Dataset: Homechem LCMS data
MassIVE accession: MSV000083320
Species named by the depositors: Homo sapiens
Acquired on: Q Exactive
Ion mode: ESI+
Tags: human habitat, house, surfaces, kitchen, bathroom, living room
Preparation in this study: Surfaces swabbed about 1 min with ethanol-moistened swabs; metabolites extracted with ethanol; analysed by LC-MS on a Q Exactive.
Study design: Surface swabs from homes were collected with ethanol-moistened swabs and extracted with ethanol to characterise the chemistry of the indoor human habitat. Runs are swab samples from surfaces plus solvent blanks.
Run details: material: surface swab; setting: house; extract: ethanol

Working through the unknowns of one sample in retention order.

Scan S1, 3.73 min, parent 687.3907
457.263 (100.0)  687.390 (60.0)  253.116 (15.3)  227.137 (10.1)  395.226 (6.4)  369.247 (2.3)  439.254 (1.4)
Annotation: Best ion formula, uncertain: C31H55N6O11+. This ion alone may not settle the call.

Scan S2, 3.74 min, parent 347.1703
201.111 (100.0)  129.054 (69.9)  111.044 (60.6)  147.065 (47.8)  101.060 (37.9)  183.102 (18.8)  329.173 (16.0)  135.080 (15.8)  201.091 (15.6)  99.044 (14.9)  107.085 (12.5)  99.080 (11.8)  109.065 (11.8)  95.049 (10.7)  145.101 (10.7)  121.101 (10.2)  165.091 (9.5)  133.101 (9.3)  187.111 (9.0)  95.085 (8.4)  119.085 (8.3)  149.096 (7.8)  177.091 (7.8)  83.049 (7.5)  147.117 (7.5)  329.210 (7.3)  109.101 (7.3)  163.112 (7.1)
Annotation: Likely formula C16H26O8 ([M+H]+, ion C16H27O8+).
Annotated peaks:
  201.111: C10H17O4+ (loss of C6H10O4)
  201.091: C13H13O2+ (loss of C3H14O6)
  187.111: C13H15O+ (loss of C3H12O7)
  183.102: C10H15O3+ (loss of C6H12O5)
  177.091: C11H13O2+ (loss of C5H14O6)
  165.091: C10H13O2+ (loss of C6H14O6)
  163.112: C11H15O+ (loss of C5H12O7)
  149.096: C10H13O+ (loss of C6H14O7)
  147.117: C11H15+
  147.065: C6H11O4+
  145.101: C11H13+
  135.080: C9H11O+
  133.101: C10H13+
  129.054: C6H9O3+
  121.101: C9H13+
  119.085: C9H11+
  111.044: C6H7O2+
  109.101: C8H13+
  109.065: C7H9O+
  107.085: C8H11+
  101.060: C5H9O2+
  99.080: C6H11O+
  99.044: C5H7O2+
  95.085: C7H11+
  95.049: C6H7O+
  83.049: C5H7O+
Structure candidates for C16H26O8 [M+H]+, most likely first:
  6-[4-(5-carboxypentanoyloxy)butoxy]-6-oxohexanoic acid, O=C(O)CCCCC(=O)OCCCCOC(=O)CCCCC(=O)O, p=0.46
  6-[3-(5-carboxypentanoyloxy)butoxy]-6-oxohexanoic acid, CC(CCOC(=O)CCCCC(=O)O)OC(=O)CCCCC(=O)O, p=0.15
  CC(COC(=O)CCCCC(=O)O)COC(=O)CCCCC(=O)O, p=0.05
  none of these, p=0.34

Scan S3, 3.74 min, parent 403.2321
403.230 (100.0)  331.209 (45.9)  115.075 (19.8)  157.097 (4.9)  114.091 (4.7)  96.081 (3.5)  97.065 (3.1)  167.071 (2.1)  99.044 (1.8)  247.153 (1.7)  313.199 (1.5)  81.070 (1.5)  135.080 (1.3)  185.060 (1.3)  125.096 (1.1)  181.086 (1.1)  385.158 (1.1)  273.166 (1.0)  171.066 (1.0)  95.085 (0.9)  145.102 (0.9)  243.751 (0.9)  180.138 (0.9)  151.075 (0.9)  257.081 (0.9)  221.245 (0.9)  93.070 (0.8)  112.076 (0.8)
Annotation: Best ion formula, uncertain: C20H35O8+. This ion alone may not settle the call.

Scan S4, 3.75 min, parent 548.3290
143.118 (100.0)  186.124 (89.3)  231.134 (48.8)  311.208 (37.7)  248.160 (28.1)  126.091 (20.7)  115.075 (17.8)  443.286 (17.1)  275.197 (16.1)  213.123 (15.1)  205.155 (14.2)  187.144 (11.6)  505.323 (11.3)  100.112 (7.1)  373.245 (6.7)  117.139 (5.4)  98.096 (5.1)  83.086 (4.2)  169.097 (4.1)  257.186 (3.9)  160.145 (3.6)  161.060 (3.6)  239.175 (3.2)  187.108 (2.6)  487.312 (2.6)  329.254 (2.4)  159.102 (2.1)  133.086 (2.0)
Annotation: Likely formula C24H45N5O9 ([M+H]+, ion C24H46N5O9+).
Annotated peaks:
  505.323: C23H45N4O8+ (loss of HNCO)
  443.286: C21H39N4O6+ (loss of C3H7NO3)
  373.245: C17H33N4O5+ (loss of C7H13NO4)
  311.208: C15H27N4O3+
  275.197: C13H27N2O4+
  248.160: C10H22N3O4+
  231.134: C10H19N2O4+
  213.123: C10H17N2O3+
  205.155: C9H21N2O3+
  187.144: C9H19N2O2+
  186.124: C8H16N3O2+
  169.097: C8H13N2O2+
  143.118: C7H15N2O+
  126.091: C7H12NO+
  117.139: C6H17N2+
  115.075: C6H11O2+
  100.112: C6H14N+
  98.096: C6H12N+
  83.086: C6H11+

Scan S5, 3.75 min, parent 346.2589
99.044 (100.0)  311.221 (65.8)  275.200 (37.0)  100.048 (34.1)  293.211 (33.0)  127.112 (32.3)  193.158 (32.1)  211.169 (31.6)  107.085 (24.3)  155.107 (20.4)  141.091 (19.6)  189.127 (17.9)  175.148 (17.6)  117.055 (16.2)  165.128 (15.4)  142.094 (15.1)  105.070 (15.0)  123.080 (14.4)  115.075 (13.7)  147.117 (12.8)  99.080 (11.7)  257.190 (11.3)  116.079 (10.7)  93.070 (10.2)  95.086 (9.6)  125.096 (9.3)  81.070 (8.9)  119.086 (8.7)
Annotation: Best ion formula, uncertain: C18H36NO5+. This scan alone may not settle the call.
Annotated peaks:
  311.221: C18H31O4+ (loss of H2O + NH3)
  293.211: C18H29O3+ (loss of 2 H2O + NH3)
  275.200: C18H27O2+ (loss of H9NO3)
  257.190: C18H25O+ (loss of H11NO4)
  211.169: C13H23O2+ (loss of C5H13NO3)
  189.127: C13H17O+ (loss of C5H19NO4)
  175.148: C13H19+ (loss of C5H17NO5)
  165.128: C11H17O+ (loss of C7H19NO4)
  155.107: C9H15O2+ (loss of C9H21NO3)
  147.117: C11H15+ (loss of C7H21NO5)
  141.091: C8H13O2+
  127.112: C8H15O+
  125.096: C8H13O+
  123.080: C8H11O+
  119.086: C9H11+
  117.055: C5H9O3+
  115.075: C6H11O2+
  107.085: C8H11+
  105.070: C8H9+
  99.080: C6H11O+
  99.044: C5H7O2+
  95.086: C7H11+
  93.070: C7H9+
  81.070: C6H9+

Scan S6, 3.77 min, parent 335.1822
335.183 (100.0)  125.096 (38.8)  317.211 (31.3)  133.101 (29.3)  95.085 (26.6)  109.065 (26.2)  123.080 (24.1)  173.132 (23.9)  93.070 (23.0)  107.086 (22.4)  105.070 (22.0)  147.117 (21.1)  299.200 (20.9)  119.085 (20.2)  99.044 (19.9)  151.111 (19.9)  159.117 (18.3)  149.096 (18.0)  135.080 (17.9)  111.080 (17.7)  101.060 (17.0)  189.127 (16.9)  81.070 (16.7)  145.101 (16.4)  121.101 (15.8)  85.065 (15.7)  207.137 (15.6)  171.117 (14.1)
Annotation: Likely formula C17H28O5 ([M+Na]+, ion C17H28NaO5+). This scan alone may not settle the call.
Annotated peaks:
  335.183: C17H28NaO5+ (precursor)
  207.137: C13H19O2+ (loss of C4H9NaO3)
  189.127: C13H17O+ (loss of C4H11NaO4)
  173.132: C13H17+ (loss of C4H11NaO5)
  171.117: C13H15+ (loss of C4H13NaO5)
  159.117: C12H15+ (loss of C5H13NaO5)
  151.111: C10H15O+ (loss of C7H13NaO4)
  149.096: C10H13O+ (loss of C7H15NaO4)
  147.117: C11H15+ (loss of C6H13NaO5)
  145.101: C11H13+ (loss of C6H15NaO5)
  135.080: C9H11O+
  133.101: C10H13+
  125.096: C8H13O+
  123.080: C8H11O+
  121.101: C9H13+
  119.085: C9H11+
  111.080: C7H11O+
  109.065: C7H9O+
  107.086: C8H11+
  105.070: C8H9+
  101.060: C5H9O2+
  99.044: C5H7O2+
  95.085: C7H11+
  93.070: C7H9+
  85.065: C5H9O+
  81.070: C6H9+

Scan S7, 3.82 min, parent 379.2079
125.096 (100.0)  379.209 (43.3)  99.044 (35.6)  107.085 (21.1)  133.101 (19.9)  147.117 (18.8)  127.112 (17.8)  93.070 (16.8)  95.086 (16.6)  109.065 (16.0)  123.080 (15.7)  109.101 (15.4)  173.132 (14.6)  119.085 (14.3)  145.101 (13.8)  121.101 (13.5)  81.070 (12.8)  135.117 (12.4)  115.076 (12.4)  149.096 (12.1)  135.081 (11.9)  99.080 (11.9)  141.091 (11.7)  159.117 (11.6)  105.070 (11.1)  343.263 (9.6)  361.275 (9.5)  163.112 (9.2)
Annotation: Best ion formula, uncertain: C19H32NaO6+. This ion alone may not settle the call.
Annotated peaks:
  379.209: C19H32NaO6+ (precursor)
  173.132: C13H17+
  163.112: C11H15O+
  159.117: C12H15+
  149.096: C10H13O+
  147.117: C11H15+
  145.101: C11H13+
  141.091: C8H13O2+
  135.117: C10H15+
  135.081: C9H11O+
  133.101: C10H13+
  127.112: C8H15O+
  125.096: C8H13O+
  123.080: C8H11O+
  121.101: C9H13+
  119.085: C9H11+
  115.076: C6H11O2+
  109.101: C8H13+
  109.065: C7H9O+
  107.085: C8H11+
  105.070: C8H9+
  99.080: C6H11O+
  99.044: C5H7O2+
  95.086: C7H11+
  93.070: C7H9+
  81.070: C6H9+

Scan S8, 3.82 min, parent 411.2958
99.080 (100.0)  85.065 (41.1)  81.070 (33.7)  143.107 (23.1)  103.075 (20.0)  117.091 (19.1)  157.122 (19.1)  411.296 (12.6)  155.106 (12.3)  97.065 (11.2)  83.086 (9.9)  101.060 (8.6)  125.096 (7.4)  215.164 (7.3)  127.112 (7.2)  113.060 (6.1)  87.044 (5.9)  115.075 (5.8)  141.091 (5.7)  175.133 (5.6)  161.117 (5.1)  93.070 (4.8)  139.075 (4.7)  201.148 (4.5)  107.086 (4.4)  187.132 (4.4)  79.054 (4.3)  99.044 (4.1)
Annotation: Likely formula C20H42O8 ([M+H]+, ion C20H43O8+). This scan alone may not settle the call.
Annotated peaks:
  411.296: C20H43O8+ (precursor)
  215.164: C12H23O3+ (loss of C8H20O5)
  201.148: C11H21O3+
  187.132: C10H19O3+
  175.133: C9H19O3+
  161.117: C8H17O3+
  157.122: C9H17O2+
  155.106: C9H15O2+
  143.107: C8H15O2+
  141.091: C8H13O2+
  139.075: C8H11O2+
  127.112: C8H15O+
  125.096: C8H13O+
  117.091: C6H13O2+
  115.075: C6H11O2+
  113.060: C6H9O2+
  107.086: C8H11+
  103.075: C5H11O2+
  101.060: C5H9O2+
  99.080: C6H11O+
  99.044: C5H7O2+
  97.065: C6H9O+
  93.070: C7H9+
  87.044: C4H7O2+
  85.065: C5H9O+
  83.086: C6H11+
  81.070: C6H9+
  79.054: C6H7+

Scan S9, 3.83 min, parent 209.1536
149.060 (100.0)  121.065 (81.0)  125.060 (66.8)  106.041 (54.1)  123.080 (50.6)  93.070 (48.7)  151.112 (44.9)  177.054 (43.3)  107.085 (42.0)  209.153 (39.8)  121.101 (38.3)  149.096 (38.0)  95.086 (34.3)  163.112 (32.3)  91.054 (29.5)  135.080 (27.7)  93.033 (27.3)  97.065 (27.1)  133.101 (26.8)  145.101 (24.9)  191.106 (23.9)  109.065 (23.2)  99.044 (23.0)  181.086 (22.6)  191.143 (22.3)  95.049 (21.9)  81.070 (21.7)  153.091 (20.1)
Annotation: Likely formula C13H20O2 ([M+H]+, ion C13H21O2+).
Annotated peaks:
  209.153: C13H21O2+ (precursor)
  191.143: C13H19O+ (loss of H2O)
  163.112: C11H15O+ (loss of C2H6O)
  153.091: C9H13O2+ (loss of C4H8)
  151.112: C10H15O+ (loss of C3H6O)
  149.096: C10H13O+ (loss of C3H8O)
  145.101: C11H13+ (loss of C2H8O2)
  135.080: C9H11O+ (loss of C4H10O)
  133.101: C10H13+ (loss of C3H8O2)
  125.060: C7H9O2+ (loss of C6H12)
  123.080: C8H11O+ (loss of C5H10O)
  121.101: C9H13+ (loss of C4H8O2)
  121.065: C8H9O+ (loss of C5H12O)
  109.065: C7H9O+ (loss of C6H12O)
  107.085: C8H11+ (loss of C5H10O2)
  106.041: C7H6O+•
  99.044: C5H7O2+ (loss of C8H14)
  97.065: C6H9O+ (loss of C7H12O)
  95.086: C7H11+ (loss of C6H10O2)
  95.049: C6H7O+ (loss of C7H14O)
  93.070: C7H9+ (loss of C6H12O2)
  93.033: C6H5O+ (loss of C7H16O)
  91.054: C7H7+ (loss of C6H14O2)
  81.070: C6H9+ (loss of C7H12O2)

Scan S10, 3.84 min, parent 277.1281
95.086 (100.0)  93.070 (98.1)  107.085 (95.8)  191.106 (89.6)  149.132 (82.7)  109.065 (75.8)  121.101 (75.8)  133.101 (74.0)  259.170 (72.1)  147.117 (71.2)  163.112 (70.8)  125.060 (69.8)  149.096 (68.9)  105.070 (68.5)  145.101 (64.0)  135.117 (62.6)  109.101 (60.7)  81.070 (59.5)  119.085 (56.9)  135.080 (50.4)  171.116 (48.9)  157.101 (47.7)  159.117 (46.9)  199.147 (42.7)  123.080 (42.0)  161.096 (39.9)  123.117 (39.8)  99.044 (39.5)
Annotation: [M+H]+ of C12H20O7, probably Triethyl citrate, CCOC(=O)CC(O)(CC(=O)OCC)C(=O)OCC. This scan alone may not settle the call.
Annotated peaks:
  163.112: C11H15O+ (loss of CH6O6)
  161.096: C11H13O+ (loss of CH8O6)
  149.096: C10H13O+ (loss of C2H8O6)
  147.117: C11H15+ (loss of CH6O7)
  145.101: C11H13+ (loss of CH8O7)
  135.117: C10H15+ (loss of C2H6O7)
  135.080: C9H11O+ (loss of C3H10O6)
  133.101: C10H13+ (loss of C2H8O7)
  125.060: C7H9O2+ (loss of C5H12O5)
  123.117: C9H15+ (loss of C3H6O7)
  123.080: C8H11O+ (loss of C4H10O6)
  121.101: C9H13+ (loss of C3H8O7)
  119.085: C9H11+ (loss of C3H10O7)
  109.101: C8H13+ (loss of C4H8O7)
  109.065: C7H9O+ (loss of C5H12O6)
  107.085: C8H11+ (loss of C4H10O7)
  105.070: C8H9+ (loss of C4H12O7)
  99.044: C5H7O2+ (loss of C7H14O5)
  95.086: C7H11+ (loss of C5H10O7)
  93.070: C7H9+ (loss of C5H12O7)
  81.070: C6H9+ (loss of C6H12O7)
Structure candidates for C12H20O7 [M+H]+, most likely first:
  Triethyl citrate, CCOC(=O)CC(O)(CC(=O)OCC)C(=O)OCC, p=0.73
  diethyl 3-hydroxy-3-(2-methoxyacetyl)pentanedioate, CCOC(=O)CC(O)(CC(=O)OCC)C(=O)COC, p=0.03
  none of these, p=0.24

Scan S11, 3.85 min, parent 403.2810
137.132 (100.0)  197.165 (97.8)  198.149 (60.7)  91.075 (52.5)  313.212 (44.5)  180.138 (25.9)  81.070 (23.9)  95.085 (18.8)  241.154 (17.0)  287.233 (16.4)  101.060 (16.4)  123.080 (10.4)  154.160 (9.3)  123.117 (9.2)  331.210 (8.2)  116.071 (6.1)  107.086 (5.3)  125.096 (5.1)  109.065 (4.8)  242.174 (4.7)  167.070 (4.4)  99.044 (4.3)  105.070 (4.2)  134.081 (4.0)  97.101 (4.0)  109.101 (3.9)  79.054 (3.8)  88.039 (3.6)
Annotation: Ranked ion formulas (unconfirmed): C20H39N2O6+, score 0.15. By mass alone: 137.132 C10H17+, 125.096 C8H13O+, 123.117 C9H15+, 123.080 C8H11O+, 116.071 C5H10NO2+, 107.086 C8H11+, 101.060 C5H9O2+, 95.085 C7H11+, 91.075 C4H11O2+, 81.070 C6H9+.

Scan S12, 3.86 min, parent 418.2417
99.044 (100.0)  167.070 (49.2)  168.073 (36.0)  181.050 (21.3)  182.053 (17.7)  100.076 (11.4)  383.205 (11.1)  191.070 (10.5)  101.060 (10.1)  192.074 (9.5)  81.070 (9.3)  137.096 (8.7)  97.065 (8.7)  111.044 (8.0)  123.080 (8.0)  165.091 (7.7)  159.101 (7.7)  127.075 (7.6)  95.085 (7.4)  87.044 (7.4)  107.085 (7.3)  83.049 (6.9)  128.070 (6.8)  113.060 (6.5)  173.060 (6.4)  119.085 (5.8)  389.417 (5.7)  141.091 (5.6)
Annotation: Mass differences fit H2O + NH3 to 383.205. By mass alone: 165.091 C10H13O2+, 159.101 C8H15O3+, 141.091 C8H13O2+, 137.096 C9H13O+, 128.070 C6H10NO2+, 127.075 C7H11O2+, 123.080 C8H11O+, 119.085 C9H11+, 113.060 C6H9O2+, 111.044 C6H7O2+, 107.085 C8H11+, 101.060 C5H9O2+, 100.076 C5H10NO+, 99.044 C5H7O2+, 97.065 C6H9O+, 95.085 C7H11+, 87.044 C4H7O2+, 83.049 C5H7O+, 81.070 C6H9+.

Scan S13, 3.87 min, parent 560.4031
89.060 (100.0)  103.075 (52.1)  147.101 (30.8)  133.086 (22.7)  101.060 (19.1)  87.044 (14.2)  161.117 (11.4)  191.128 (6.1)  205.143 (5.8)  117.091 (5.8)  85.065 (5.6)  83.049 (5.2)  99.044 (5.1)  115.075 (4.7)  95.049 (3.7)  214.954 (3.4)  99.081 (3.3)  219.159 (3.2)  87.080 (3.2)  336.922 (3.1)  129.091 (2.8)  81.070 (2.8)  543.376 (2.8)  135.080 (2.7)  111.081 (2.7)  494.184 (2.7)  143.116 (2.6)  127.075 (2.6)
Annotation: By mass alone: 161.117 C8H17O3+, 147.101 C7H15O3+, 133.086 C6H13O3+, 117.091 C6H13O2+, 103.075 C5H11O2+, 101.060 C5H9O2+, 99.044 C5H7O2+, 89.060 C4H9O2+, 87.044 C4H7O2+, 85.065 C5H9O+, 83.049 C5H7O+. Often a marker: 133.086 (polyethylene glycol unit), 89.060 (polyethylene glycol unit); isomers are possible.

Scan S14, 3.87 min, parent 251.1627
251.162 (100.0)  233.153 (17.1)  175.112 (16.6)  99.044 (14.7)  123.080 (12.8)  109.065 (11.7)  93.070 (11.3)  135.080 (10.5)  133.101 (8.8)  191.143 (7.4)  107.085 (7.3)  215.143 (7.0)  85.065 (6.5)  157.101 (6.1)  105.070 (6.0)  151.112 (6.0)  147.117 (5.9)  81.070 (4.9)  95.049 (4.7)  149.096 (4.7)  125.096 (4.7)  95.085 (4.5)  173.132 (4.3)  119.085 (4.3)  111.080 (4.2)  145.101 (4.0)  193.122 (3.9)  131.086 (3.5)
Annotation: Mass differences fit H2O to 233.153. By mass alone: 173.132 C13H17+, 151.112 C10H15O+, 149.096 C10H13O+, 147.117 C11H15+, 145.101 C11H13+, 135.080 C9H11O+, 133.101 C10H13+, 131.086 C10H11+, 125.096 C8H13O+, 123.080 C8H11O+, 119.085 C9H11+, 111.080 C7H11O+, 109.065 C7H9O+, 107.085 C8H11+, 105.070 C8H9+, 99.044 C5H7O2+, 95.085 C7H11+, 95.049 C6H7O+, 93.070 C7H9+, 85.065 C5H9O+, 81.070 C6H9+.

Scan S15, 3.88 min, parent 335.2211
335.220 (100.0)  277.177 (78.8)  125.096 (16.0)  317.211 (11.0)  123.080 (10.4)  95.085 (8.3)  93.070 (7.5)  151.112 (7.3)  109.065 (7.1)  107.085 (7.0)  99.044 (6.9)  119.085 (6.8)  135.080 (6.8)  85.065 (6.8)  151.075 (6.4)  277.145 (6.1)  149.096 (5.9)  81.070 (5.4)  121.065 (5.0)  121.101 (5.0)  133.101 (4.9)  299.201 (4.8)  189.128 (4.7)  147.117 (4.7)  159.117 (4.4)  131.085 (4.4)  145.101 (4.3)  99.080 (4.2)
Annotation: Ion formula C20H31O4+; adduct and structure open. This scan alone may not settle the call.

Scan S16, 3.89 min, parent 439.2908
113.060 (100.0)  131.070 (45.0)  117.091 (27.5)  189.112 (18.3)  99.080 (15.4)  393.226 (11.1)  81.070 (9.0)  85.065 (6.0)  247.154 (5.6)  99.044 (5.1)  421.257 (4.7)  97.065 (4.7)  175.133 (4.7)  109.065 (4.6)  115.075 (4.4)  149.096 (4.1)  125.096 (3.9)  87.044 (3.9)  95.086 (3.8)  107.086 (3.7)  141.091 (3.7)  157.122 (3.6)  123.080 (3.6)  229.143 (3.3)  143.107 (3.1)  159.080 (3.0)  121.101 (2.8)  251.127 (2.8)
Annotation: Ranked ion formulas (unconfirmed): C21H43O9+, score 0.37; C22H39N4O5+, score 0.12. By mass alone: 131.070 C6H11O3+, 117.091 C6H13O2+, 113.060 C6H9O2+, 99.080 C6H11O+, 99.044 C5H7O2+, 85.065 C5H9O+, 81.070 C6H9+.

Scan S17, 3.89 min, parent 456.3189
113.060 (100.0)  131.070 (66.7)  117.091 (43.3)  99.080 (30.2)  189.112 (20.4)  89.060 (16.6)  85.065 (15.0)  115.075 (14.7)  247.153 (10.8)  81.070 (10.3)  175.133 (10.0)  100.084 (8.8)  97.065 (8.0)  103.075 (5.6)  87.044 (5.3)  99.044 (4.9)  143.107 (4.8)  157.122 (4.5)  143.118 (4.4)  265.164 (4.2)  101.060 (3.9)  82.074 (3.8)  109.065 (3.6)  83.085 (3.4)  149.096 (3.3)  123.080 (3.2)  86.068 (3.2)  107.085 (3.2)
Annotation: By mass alone: 131.070 C6H11O3+, 117.091 C6H13O2+, 115.075 C6H11O2+, 113.060 C6H9O2+, 103.075 C5H11O2+, 99.080 C6H11O+, 97.065 C6H9O+, 89.060 C4H9O2+, 87.044 C4H7O2+, 85.065 C5H9O+, 81.070 C6H9+. Often a marker: 89.060 (polyethylene glycol unit); isomers are possible.

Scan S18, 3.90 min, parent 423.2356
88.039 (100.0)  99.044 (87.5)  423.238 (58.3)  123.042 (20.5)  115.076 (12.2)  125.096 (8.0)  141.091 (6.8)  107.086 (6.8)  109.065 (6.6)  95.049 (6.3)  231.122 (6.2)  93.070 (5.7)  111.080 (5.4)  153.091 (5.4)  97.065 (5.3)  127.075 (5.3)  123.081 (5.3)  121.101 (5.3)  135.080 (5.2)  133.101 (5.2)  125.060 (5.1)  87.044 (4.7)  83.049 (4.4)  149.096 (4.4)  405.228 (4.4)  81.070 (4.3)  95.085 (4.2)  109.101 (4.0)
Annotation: By mass alone: 141.091 C8H13O2+, 135.080 C9H11O+, 133.101 C10H13+, 127.075 C7H11O2+, 125.096 C8H13O+, 125.060 C7H9O2+, 123.081 C8H11O+, 121.101 C9H13+, 115.076 C6H11O2+, 111.080 C7H11O+, 109.065 C7H9O+, 107.086 C8H11+, 99.044 C5H7O2+, 97.065 C6H9O+, 95.049 C6H7O+, 93.070 C7H9+, 88.039 C3H6NO2+.

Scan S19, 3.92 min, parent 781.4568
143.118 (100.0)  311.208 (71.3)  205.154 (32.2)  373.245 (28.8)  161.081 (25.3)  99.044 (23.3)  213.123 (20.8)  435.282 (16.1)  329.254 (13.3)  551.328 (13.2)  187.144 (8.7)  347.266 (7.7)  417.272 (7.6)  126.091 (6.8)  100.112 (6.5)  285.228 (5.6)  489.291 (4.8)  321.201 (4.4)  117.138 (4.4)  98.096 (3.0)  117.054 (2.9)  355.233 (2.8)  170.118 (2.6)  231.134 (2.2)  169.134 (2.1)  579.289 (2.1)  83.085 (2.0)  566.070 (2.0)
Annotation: Best ion formula, uncertain: C38H69O16+. This ion alone may not settle the call. Some main peaks are unassigned, so the spectrum may be mixed.
